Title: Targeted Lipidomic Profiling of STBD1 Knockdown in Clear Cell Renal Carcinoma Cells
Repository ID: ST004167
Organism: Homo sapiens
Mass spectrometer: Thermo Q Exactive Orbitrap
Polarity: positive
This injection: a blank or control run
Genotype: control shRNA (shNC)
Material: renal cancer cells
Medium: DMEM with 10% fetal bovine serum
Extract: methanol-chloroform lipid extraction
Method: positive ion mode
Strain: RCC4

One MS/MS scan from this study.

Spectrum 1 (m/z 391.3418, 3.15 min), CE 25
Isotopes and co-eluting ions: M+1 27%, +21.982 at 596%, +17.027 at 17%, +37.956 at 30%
- Major (over 25%): 149.0811 [C6H13O4+], 149.0231, 85.1017 [C6H13+], 75.0447 [C3H7O2+]
- Moderate (5 to 25%): 162.9160, 145.8978
Assignment: C22H47O5+; most likely C22H46O5 as [M+H]+. No structure assigned.
Possible structures for C22H46O5 [M+H]+ (probability): CC(C)CCCC(C)CCCC(C)CCCOCC(O)COCC(O)CO (12%); 3-(3-hexadecoxy-2-hydroxypropoxy)propane-1,2-diol, CCCCCCCCCCCCCCCCOCC(O)COCC(O)CO (9%); something else (79%)
